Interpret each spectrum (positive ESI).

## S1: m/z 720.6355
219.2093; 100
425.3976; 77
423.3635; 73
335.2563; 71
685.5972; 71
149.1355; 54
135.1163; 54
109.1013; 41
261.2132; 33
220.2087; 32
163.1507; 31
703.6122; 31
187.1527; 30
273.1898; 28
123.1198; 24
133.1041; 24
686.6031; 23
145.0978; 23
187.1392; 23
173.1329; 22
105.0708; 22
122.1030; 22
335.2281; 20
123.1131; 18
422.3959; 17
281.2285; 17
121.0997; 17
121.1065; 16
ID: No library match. No formula scored well. Precursor loses NH3 to 703.6122, H2O + NH3 to 685.5972. Low-mass fragments fit 173.1329 C13H17+, 135.1163 C10H15+, 109.1013 C8H13+, 105.0708 C8H9+. It comes off at 6.7 min. Energy setting: 20.

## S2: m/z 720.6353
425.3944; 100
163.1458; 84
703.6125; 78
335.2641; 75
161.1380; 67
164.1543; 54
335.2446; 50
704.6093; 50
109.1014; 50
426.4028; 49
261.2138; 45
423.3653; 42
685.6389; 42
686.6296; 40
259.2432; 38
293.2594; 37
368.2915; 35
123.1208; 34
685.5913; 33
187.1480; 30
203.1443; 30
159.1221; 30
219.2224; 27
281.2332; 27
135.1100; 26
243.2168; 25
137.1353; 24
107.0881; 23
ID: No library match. No formula scored well. Precursor loses NH3 to 703.6125. Low-mass fragments fit 109.1014 C8H13+. It comes off at 6.8 min. Energy setting: 20.

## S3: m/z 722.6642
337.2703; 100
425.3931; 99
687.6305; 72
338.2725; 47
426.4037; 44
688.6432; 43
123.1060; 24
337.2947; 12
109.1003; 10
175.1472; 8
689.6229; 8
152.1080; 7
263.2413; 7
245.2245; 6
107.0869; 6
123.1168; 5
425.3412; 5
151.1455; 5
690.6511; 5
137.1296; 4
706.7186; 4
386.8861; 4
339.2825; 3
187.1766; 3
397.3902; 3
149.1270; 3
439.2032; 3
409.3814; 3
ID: Composition C45H88NO5+; not identified further. This scan alone may not settle the call. Much of the strong signal is not assigned to this ion. It comes off at 7.0 min. Energy setting: 20.

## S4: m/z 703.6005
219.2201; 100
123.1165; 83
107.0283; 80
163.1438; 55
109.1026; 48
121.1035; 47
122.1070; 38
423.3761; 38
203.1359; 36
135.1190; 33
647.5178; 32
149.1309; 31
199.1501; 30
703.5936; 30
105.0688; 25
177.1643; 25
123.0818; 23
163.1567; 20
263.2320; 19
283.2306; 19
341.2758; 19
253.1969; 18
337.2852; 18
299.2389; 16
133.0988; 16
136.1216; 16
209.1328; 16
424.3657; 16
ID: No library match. No formula scored well. Low-mass fragments fit 163.1438 C7H19N2O2+, 123.1165 C9H15+. It comes off at 6.7 min. Energy setting: 20.

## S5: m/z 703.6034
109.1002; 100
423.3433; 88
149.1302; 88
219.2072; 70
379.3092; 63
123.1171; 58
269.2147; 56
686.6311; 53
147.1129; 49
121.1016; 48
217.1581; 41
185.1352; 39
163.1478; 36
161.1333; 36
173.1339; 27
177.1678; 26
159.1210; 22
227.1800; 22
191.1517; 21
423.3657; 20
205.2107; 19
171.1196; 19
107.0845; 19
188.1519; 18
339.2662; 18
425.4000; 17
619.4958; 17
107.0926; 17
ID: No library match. No formula scored well. Low-mass fragments fit 163.1478 C12H19+, 161.1333 C12H17+, 123.1171 C9H15+. It comes off at 6.8 min. Energy setting: 20.

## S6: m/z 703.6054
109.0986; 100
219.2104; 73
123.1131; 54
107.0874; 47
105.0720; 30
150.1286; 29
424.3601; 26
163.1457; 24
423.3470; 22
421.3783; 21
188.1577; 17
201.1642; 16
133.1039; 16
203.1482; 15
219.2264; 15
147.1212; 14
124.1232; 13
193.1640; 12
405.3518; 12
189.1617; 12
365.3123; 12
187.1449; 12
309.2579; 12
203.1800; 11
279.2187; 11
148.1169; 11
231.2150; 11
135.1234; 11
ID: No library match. No formula scored well. Low-mass fragments fit 150.1286 C10H16N+. It comes off at 6.8 min. Energy setting: 20.

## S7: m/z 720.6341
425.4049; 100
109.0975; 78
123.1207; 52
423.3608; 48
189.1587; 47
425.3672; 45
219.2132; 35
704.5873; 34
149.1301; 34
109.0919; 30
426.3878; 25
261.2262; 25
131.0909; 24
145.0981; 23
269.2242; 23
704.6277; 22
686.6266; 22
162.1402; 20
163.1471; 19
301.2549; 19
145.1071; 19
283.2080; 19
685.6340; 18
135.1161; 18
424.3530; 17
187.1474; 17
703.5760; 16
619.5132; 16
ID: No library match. No formula scored well. It comes off at 6.7 min. Energy setting: 20.

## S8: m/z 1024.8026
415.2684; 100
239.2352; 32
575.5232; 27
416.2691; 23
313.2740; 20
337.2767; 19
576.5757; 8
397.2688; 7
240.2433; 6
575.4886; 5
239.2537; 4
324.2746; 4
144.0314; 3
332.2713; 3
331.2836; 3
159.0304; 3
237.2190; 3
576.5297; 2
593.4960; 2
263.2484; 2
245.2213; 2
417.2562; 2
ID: Ion C59H110NO12+, likely [M+NH4]+ of C59H106O12; structure open. Likely class: Organooxygen compounds. This scan alone may not settle the call. It comes off at 6.4 min. Energy setting: 20.
Ranked candidates for C59H106O12 [M+NH4]+: CCCCCC=CCC=CCCCCCCCC(=O)OCC(COC1OC(C(=O)O)C(O)C(O)C1OC(=O)CCCCCCCCCCCCCCC)OC(=O)CCCCCCCCCCCCCCC: 0.30; other: 0.70
Peaks: 576.5757 = C38H74NO2+; 575.5232 = C34H71O6+; 575.4886 = C33H67O7+; 415.2684 = C22H39O7+; 337.2767 = C24H35N+•; 313.2740 = C19H37O3+

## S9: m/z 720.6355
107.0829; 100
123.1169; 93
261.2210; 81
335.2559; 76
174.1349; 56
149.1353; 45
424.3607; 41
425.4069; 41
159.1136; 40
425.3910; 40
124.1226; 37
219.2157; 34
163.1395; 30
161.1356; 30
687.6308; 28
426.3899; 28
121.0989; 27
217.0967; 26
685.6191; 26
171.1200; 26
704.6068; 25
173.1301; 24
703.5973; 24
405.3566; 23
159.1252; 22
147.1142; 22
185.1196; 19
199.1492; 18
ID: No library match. No formula scored well. Low-mass fragments fit 123.1169 C9H15+. It comes off at 6.8 min. Energy setting: 20.

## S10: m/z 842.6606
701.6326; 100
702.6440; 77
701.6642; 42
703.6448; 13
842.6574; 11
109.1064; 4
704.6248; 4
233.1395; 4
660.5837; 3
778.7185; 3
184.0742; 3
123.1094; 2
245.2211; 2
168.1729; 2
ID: Composition C48H93NO8P+; not identified further. This scan alone may not settle the call. It comes off at 6.3 min. Energy setting: 20.

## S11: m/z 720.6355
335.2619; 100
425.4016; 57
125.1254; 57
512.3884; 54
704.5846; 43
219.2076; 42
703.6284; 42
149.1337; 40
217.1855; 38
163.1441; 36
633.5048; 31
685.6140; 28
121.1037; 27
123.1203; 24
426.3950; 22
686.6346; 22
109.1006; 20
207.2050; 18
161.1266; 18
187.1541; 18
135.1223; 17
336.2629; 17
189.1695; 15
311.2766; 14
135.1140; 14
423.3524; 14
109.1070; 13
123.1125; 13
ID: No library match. No formula scored well. Low-mass fragments fit 149.1337 C11H17+, 109.1006 C8H13+. It comes off at 6.7 min. Energy setting: 20.

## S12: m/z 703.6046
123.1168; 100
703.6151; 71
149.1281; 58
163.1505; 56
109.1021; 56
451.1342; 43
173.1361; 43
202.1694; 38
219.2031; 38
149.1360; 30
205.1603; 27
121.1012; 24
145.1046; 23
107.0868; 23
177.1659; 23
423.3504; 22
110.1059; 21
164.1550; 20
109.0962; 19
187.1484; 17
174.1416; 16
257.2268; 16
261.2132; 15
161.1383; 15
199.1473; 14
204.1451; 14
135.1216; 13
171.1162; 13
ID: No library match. No formula scored well. Low-mass fragments fit 149.1281 C6H17N2O2+, 123.1168 C9H15+, 109.1021 C8H13+. It comes off at 6.7 min. Energy setting: 20.

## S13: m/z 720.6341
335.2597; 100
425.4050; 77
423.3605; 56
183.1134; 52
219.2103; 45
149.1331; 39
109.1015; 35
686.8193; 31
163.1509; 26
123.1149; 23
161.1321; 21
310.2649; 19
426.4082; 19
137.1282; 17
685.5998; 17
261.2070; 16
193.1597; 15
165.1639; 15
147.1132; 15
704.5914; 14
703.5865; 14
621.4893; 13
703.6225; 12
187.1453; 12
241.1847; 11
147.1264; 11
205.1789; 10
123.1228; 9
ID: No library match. No formula scored well. Precursor loses H2O + NH3 to 685.5998. Low-mass fragments fit 165.1639 C12H21+, 161.1321 C12H17+, 149.1331 C11H17+, 109.1015 C8H13+. It comes off at 6.7 min. Energy setting: 20.

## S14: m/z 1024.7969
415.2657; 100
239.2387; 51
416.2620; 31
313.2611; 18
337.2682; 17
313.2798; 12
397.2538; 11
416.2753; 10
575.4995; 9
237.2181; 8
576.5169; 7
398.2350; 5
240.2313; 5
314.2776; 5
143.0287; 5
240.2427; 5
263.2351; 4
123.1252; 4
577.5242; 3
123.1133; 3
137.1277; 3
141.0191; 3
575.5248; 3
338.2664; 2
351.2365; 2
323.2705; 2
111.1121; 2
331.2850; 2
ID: Composition C59H110NO12+; not identified further. This scan alone may not settle the call. It comes off at 6.4 min. Energy setting: 20.
Peaks: 576.5169 = C33H70NO6+; 575.4995 = C37H67O4+; 416.2620 = C21H38NO7+; 415.2657 = C29H35O2+; 398.2350 = C24H32NO4+; 397.2538 = C29H33O+; 240.2313 = C15H30NO+; 239.2387 = C16H31O+

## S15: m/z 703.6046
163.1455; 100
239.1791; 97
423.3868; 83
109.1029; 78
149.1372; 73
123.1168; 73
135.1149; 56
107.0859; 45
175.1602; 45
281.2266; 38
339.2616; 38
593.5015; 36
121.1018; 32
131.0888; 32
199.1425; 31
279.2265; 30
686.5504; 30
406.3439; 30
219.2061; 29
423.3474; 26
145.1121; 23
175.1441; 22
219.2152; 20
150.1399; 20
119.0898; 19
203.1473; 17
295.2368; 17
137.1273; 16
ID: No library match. No formula scored well. Low-mass fragments fit 123.1168 C9H15+, 107.0859 C8H11+. It comes off at 6.7 min. Energy setting: 20.

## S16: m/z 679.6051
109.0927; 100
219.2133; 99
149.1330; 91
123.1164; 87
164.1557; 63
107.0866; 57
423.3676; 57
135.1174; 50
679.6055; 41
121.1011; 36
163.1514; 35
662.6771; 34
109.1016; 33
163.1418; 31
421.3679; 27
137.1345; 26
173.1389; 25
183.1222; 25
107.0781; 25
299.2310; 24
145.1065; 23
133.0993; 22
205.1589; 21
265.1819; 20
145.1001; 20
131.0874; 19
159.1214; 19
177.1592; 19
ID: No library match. No formula scored well. Low-mass fragments fit 173.1389 C7H17N4O+, 149.1330 C11H17+, 135.1174 C10H15+, 123.1164 C9H15+, 109.1016 C8H13+, 107.0866 C8H11+. It comes off at 7.0 min. Energy setting: 20.

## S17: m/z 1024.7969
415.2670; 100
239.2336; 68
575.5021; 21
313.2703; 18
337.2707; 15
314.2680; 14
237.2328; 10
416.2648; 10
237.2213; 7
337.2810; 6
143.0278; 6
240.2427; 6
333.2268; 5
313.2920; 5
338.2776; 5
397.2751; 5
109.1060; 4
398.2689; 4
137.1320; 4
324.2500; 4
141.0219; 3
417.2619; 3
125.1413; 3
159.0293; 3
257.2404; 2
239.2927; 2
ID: Ion C59H110NO12+, likely [M+NH4]+ of C59H106O12; structure open. This scan alone may not settle the call. It comes off at 6.4 min. Energy setting: 20.
Ranked candidates for C59H106O12 [M+NH4]+: CCCCCC=CCC=CCCCCCCCC(=O)OCC(COC1OC(C(=O)O)C(O)C(O)C1OC(=O)CCCCCCCCCCCCCCC)OC(=O)CCCCCCCCCCCCCCC: 0.30; other: 0.70
Peaks: 575.5021 = C37H67O4+; 416.2648 = C21H38NO7+; 415.2670 = C22H39O7+; 398.2689 = C25H36NO3+; 397.2751 = C26H37O3+; 333.2268 = C17H33O6+; 314.2680 = C18H36NO3+; 237.2213 = C16H29O+

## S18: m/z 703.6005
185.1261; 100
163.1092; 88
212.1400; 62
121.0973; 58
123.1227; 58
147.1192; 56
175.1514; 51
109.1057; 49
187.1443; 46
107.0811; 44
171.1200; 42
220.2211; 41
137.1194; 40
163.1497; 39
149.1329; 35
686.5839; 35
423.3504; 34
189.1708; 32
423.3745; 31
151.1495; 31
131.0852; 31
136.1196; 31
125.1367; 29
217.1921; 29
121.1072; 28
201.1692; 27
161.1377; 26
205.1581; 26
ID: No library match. No formula scored well. Low-mass fragments fit 149.1329 C11H17+, 131.0852 C10H11+, 107.0811 C3H11N2O2+. It comes off at 6.7 min. Energy setting: 20.

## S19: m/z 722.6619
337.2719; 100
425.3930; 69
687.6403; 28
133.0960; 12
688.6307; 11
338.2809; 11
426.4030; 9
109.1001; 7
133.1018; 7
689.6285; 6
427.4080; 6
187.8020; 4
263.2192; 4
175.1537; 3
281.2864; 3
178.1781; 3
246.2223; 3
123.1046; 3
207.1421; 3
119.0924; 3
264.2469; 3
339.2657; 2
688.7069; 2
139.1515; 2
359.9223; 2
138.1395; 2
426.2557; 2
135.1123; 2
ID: Ion C45H88NO5+, likely [M+NH4]+ of C45H84O5; structure open. It comes off at 7.0 min. Energy setting: 20.

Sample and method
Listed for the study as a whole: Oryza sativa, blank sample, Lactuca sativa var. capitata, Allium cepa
MS platform: Waters Xevo G2 Q-Tof
Sample metadata: tissue: pericarp; organism: Musa x paradisiaca
Dataset: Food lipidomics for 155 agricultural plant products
